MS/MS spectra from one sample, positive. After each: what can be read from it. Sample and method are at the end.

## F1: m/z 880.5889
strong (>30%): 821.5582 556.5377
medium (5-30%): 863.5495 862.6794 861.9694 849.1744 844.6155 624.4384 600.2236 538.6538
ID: Best ion formula, uncertain: C45H87NO13P+. A better scan would help confirm this. Retention 17.2 min.

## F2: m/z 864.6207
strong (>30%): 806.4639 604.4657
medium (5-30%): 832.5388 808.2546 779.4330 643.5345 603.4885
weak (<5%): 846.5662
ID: Best ion formula, uncertain: C46H90NO11S+. A better scan would help confirm this. Much of the strong signal is not assigned to this ion. Retention 17.2 min.

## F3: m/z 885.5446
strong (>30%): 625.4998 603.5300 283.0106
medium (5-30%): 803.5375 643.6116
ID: Likely formula C45H83O13P ([M+Na]+, ion C45H83NaO13P+). A better scan would help confirm this. (p = 0.75). Retention 17.4 min.

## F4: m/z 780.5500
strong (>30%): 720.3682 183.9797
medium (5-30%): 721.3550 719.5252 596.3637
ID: Probably PC 36:5, C44H78NO8P, as [M+H]+. (p = 0.71). Retention 17.5 min.

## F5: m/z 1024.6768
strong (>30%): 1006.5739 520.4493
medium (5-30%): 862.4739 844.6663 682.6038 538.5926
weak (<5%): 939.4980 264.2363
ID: Best ion formula, uncertain: C52H98NO18+. A better scan would help confirm this. Much of the strong signal is not assigned to this ion. Retention 17.7 min.

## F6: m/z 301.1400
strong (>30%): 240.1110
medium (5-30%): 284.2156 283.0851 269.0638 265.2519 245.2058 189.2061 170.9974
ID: Ion formula C16H22NaO4+; adduct and structure open. This ion alone may not settle the call. Retention 17.7 min.

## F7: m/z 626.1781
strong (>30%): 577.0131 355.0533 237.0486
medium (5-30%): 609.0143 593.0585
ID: Reads as siloxane background ion. A better scan would help confirm this. (p = 0.93). Retention 17.7 min.

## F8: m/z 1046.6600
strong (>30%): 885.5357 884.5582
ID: Best ion formula, uncertain: C52H97NNaO18+. This ion alone may not settle the call. (p = 0.71). Retention 17.7 min.

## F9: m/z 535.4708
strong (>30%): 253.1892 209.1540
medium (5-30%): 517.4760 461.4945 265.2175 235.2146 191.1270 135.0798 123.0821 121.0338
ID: Best ion formula, uncertain: C34H63O4+. (p = 0.55). Retention 17.9 min.

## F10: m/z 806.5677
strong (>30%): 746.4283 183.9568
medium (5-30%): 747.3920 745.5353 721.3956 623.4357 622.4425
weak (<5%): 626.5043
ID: Best ion formula, uncertain: C46H81NO8P+. A better scan would help confirm this. Retention 18.0 min.

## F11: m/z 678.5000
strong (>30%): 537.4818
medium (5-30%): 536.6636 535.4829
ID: Best ion formula, uncertain: C44H69ClNO2+. A better scan would help confirm this. Retention 18.0 min.

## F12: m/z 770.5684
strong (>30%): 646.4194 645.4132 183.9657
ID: Best ion formula, uncertain: C43H81NO8P+. A better scan would help confirm this. Retention 18.1 min.

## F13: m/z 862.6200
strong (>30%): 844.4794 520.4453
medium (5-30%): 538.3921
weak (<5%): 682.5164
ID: Best ion formula, uncertain: C46H88NO13+. A better scan would help confirm this. Much of the strong signal is not assigned to this ion. Retention 18.3 min.

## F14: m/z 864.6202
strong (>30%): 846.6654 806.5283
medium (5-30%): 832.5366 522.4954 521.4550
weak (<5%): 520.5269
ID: Best ion formula, uncertain: C46H88NO13+. The selected precursor is its M+2 isotope peak. Retention 18.3 min.

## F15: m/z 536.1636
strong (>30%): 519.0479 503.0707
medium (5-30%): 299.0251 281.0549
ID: Reads as siloxane background ion. A better scan would help confirm this. (p = 0.93). Retention 18.4 min.

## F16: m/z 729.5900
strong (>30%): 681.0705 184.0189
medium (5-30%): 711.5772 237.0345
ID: Best ion formula, uncertain: C41H82N2O6P+. A better scan would help confirm this. Retention 18.5 min.

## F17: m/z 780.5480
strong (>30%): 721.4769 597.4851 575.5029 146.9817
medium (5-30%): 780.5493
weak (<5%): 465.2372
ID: Neutral losses: C3H9N to 721.4769. Likely formula C42H80NO8P ([M+Na]+, ion C42H80NNaO8P+). (p = 0.83). Retention 19.0 min.

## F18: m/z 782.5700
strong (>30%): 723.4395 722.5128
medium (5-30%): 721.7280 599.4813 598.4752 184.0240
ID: Best ion formula, uncertain: C44H81NO8P+. A better scan would help confirm this. (p = 0.63). Retention 19.0 min.

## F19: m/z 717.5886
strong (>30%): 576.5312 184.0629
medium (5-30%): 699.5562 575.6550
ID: Best ion formula, uncertain: C40H82N2O6P+. A better scan would help confirm this. Retention 19.3 min.

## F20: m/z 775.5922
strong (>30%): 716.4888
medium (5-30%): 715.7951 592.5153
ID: Best ion formula, uncertain: C42H84N2O8P+. Much of the strong signal is not assigned to this ion. Retention 19.4 min.

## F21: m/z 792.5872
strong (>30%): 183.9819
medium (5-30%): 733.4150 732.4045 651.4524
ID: Best ion formula, uncertain: C46H83NO7P+. A better scan would help confirm this. Much of the strong signal is not assigned to this ion. Retention 19.4 min.

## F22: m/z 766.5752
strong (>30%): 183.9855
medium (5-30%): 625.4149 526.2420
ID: Best ion formula, uncertain: C44H81NO7P+. A better scan would help confirm this. Much of the strong signal is not assigned to this ion. Retention 19.5 min.

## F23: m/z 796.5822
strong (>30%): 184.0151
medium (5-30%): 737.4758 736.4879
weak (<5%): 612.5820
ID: Likely formula C45H82NO8P ([M+H]+, ion C45H83NO8P+). A better scan would help confirm this. (p = 0.74). Retention 19.6 min.

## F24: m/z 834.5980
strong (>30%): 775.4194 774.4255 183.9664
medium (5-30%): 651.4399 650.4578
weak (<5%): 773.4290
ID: Best ion formula, uncertain: C48H85NO8P+. A better scan would help confirm this. Much of the strong signal is not assigned to this ion. Retention 19.7 min.

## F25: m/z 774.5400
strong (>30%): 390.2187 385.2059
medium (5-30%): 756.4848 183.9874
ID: Ion formula C45H77NO7P+; adduct and structure open. Likely class: Glycerophospholipids. A better scan would help confirm this. (p = 0.97). Retention 19.7 min.

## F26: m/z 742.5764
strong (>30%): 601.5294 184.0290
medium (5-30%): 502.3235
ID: Best ion formula, uncertain: C42H81NO7P+. A better scan would help confirm this. (p = 0.58). Retention 19.8 min.

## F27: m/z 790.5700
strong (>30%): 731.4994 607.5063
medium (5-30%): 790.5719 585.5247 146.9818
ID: Neutral losses: C3H9N to 731.4994. Likely formula C44H82NO7P ([M+Na]+, ion C44H82NNaO7P+). Likely class: Glycerophospholipids. (p = 0.77). Retention 19.9 min.

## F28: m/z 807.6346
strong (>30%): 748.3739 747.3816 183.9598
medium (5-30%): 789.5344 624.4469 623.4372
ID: Best ion formula, uncertain: C47H88N2O6P+. A better scan would help confirm this. Much of the strong signal is not assigned to this ion. Retention 19.9 min.

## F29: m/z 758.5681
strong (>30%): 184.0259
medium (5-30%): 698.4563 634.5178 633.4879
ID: Best ion formula, uncertain: C42H81NO8P+. Retention 20.1 min.

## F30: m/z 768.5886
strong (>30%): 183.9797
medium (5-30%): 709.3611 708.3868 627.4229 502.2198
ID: Probably PC 36:2, C44H84NO8P, as [M+H-H2O]+. (p = 0.72). Retention 20.1 min.

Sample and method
Organism or sample type: Homo sapiens
Acquired on: LTQ Velos ETD
Preparation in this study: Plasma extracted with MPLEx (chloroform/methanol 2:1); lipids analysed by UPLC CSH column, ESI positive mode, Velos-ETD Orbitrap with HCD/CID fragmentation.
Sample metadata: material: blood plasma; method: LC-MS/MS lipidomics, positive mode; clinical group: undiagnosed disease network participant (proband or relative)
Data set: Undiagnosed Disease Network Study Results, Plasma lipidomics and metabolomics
